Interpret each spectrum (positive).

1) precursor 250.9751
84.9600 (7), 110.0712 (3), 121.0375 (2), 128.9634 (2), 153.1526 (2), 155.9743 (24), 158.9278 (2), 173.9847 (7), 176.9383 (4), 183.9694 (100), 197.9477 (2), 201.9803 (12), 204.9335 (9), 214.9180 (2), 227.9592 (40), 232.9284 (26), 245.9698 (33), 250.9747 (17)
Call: Probably not a sample metabolite as such: iron adduct ion, FeC5H10N3O3Cl+. RT = 130 s

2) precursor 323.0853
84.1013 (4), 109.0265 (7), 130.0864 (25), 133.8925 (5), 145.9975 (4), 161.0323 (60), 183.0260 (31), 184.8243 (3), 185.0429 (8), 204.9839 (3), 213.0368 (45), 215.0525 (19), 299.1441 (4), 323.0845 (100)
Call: Ion formula probably C12H16N2NaO7+. RT = 326 s

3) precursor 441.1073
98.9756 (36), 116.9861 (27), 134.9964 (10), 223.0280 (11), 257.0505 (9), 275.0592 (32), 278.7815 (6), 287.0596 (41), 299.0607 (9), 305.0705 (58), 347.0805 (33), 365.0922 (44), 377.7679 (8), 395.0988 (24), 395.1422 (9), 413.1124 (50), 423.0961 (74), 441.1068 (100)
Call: Losses from the precursor: H2O to 423.0961, CO to 413.1124. RT = 433 s

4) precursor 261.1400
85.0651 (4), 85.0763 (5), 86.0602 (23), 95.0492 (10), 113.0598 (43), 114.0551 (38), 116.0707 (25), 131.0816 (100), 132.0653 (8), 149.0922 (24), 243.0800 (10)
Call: Low-mass fragments fit 131.0816 C5H11N2O2+, 116.0707 C5H10NO2+, 114.0551 C5H8NO2+. RT = 106 s

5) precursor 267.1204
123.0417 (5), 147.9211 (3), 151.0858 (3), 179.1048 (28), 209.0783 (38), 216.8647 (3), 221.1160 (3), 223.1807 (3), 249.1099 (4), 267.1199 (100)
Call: Main product ions: 249.1099 C12H18NaO4+, 221.1160 C11H18NaO3+, 209.0783 C9H14NaO4+, 179.1048 C9H16NaO2+, 123.0417 C5H8NaO2+. Likely formula C12H20O5 ([M+Na]+, ion C12H20NaO5+). RT = 312 s

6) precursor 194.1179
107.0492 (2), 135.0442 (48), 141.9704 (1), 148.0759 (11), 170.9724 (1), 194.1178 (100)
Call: Tentatively (4-carboxyphenyl)methyl-trimethylazanium, C[N+](C)(C)Cc1ccc(C(=O)O)cc1 or a related isomer (C11H16NO2, [M]+). RT = 73 s.
Chance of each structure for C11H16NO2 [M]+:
(4-carboxyphenyl)methyl-trimethylazanium, C[N+](C)(C)Cc1ccc(C(=O)O)cc1 0.33
(3-carboxyphenyl)methyl-trimethylazanium, C[N+](C)(C)Cc1cccc(C(=O)O)c1 0.06
not listed 0.61

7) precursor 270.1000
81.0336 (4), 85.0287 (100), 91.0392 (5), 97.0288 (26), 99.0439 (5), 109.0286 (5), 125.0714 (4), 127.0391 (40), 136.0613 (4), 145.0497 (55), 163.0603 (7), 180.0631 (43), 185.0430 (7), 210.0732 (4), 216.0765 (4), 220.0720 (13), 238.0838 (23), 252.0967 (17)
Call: Low-mass fragments fit 109.0286 C6H5O2+, 97.0288 C5H5O2+, 85.0287 C4H5O2+. RT = 74 s

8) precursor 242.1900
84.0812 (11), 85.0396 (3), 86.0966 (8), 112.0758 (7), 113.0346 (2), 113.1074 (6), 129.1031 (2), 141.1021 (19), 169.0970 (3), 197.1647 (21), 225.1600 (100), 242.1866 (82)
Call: Low-mass fragments fit 86.0966 C5H12N+, 84.0812 C5H10N+. RT = 209 s

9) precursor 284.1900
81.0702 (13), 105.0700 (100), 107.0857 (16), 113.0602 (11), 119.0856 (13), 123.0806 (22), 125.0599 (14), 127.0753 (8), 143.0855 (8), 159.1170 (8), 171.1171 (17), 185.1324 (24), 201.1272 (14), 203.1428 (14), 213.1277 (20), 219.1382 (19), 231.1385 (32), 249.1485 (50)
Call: Low-mass fragments fit 119.0856 C9H11+, 107.0857 C8H11+, 105.0700 C8H9+. RT = 446 s

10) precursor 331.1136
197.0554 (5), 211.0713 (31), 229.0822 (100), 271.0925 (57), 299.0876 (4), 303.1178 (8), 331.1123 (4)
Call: Fragment formulas: 271.0925 C11H15N2O6+, 229.0822 C9H13N2O5+. Likely formula C13H18N2O8 ([M+H]+, ion C13H19N2O8+). RT = 215 s

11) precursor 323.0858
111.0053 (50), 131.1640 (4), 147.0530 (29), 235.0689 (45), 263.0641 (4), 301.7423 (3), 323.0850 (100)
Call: Tentative formulas, best first: C12H16N2NaO7+, score 0.30. Losses from the precursor: C6H8O6 to 147.0530. RT = 296 s

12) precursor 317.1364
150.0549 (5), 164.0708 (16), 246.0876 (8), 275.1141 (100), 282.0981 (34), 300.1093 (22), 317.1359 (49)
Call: Tentative formulas, best first: C14H25N2O2S2+, score 0.32. Losses from the precursor: NH3 to 300.1093, H2O + NH3 to 282.0981. RT = 388 s

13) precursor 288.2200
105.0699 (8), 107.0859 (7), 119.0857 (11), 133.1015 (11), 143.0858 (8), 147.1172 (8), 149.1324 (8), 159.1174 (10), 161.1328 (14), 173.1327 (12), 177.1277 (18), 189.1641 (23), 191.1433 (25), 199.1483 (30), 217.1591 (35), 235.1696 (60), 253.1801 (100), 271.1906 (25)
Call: No confident match or formula. RT = 435 s

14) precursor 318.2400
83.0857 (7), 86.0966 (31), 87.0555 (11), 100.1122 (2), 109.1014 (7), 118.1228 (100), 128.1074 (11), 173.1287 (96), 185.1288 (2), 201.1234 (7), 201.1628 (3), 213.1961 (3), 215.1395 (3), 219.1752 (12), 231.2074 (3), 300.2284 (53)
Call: Likely formula C15H31N3O4 ([M+H]+, ion C15H32N3O4+). RT = 441 s

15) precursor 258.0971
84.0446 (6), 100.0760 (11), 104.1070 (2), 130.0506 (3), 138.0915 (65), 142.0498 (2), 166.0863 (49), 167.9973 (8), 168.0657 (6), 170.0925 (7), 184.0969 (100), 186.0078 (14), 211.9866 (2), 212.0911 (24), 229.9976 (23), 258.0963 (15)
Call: Likely formula C11H15NO6 ([M+H]+, ion C11H16NO6+). Likely class: Carboxylic acids and derivatives. RT = 138 s.
Chance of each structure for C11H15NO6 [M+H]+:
2-(3,4-dimethyl-2,5-dioxopyrrolidin-1-yl)pentanedioic acid, CC1C(=O)N(C(CCC(=O)O)C(=O)O)C(=O)C1C 0.12
2-(4-methyl-2,6-dioxopiperidin-1-yl)pentanedioic acid, CC1CC(=O)N(C(CCC(=O)O)C(=O)O)C(=O)C1 0.10
O=C(O)C(=O)CCCCN1C(=O)CCC1C(=O)O (in silico) 0.06
not listed 0.72

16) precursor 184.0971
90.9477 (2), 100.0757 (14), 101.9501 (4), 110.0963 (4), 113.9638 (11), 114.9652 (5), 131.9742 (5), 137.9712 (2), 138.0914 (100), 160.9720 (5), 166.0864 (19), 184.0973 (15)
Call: Likely formula C9H13NO3 ([M+H]+, ion C9H14NO3+). RT = 262 s

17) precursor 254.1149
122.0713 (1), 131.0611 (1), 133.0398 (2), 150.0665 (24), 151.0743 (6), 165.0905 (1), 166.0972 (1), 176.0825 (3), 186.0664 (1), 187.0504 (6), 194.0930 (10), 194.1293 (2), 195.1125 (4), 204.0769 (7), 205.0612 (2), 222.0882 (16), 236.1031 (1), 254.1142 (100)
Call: Ion formula probably C11H16N3O4+. RT = 69 s

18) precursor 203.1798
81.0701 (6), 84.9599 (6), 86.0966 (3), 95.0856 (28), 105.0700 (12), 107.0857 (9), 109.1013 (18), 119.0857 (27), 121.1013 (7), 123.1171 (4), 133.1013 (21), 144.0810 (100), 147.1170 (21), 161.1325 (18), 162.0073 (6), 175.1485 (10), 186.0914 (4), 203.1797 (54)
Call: The ion is C15H23+. RT = 486 s

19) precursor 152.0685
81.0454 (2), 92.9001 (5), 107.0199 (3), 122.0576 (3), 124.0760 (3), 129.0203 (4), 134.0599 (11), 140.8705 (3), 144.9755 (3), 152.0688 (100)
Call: Losses from the precursor: CH2O to 122.0576. Low-mass fragments fit 81.0454 C4H5N2+. RT = 103 s

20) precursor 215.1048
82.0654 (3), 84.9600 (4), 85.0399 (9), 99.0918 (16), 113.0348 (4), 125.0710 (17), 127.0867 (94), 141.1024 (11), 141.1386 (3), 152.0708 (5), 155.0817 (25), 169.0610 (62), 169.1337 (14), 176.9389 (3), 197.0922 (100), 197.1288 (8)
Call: Low-mass fragments fit 169.0610 C7H9N2O3+, 155.0817 C7H11N2O2+, 99.0918 C5H11N2+. RT = 168 s

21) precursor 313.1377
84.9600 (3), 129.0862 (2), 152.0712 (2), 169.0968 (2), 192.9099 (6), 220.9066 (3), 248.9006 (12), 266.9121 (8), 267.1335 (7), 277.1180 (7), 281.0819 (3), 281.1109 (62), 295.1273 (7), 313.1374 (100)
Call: Likely formula C12H22N2O6 ([M+Na]+, ion C12H22N2NaO6+). Likely class: Carboxylic acids and derivatives. This ion alone may not settle the call. RT = 199 s

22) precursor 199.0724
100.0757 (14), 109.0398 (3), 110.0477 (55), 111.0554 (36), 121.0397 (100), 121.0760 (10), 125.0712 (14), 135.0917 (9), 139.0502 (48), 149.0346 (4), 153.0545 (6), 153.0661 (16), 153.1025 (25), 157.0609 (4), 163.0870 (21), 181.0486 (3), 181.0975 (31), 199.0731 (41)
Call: Ion formula probably C8H11N2O4+. RT = 123 s

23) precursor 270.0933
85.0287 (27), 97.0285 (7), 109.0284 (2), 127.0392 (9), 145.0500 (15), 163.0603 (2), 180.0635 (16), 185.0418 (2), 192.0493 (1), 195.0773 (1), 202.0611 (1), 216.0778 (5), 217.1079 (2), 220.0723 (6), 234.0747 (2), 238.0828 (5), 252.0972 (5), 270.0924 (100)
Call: Low-mass fragments fit 127.0392 C6H7O3+, 97.0285 C5H5O2+, 85.0287 C4H5O2+. RT = 72 s

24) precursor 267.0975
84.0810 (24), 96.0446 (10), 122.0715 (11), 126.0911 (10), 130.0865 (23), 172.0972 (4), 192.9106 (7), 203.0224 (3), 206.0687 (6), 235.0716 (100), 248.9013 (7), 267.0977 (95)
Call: Peaks explained: 235.0716 C11H11N2O4+, 84.0810 C5H10N+. Ion formula probably C12H15N2O5+. RT = 63 s

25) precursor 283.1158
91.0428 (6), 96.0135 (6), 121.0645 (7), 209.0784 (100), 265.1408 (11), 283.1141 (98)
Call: [M+Na]+ of C12H20O6; best candidate, uncertain: 1,2,3-tripropanoylglycerol, CCC(=O)OCC(COC(=O)CC)OC(=O)CC. RT = 374 s.
Chance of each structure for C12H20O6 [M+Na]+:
1,2,3-tripropanoylglycerol, CCC(=O)OCC(COC(=O)CC)OC(=O)CC 0.60
not listed 0.40

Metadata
Organism or sample type: Fusarium culmorum
Instrument: Q-Exactive
Preparation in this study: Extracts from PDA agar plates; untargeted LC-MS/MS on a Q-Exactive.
Treatment: monoculture
Medium: PDA agar
Title: Fusarium - Serratia Interaction
MassIVE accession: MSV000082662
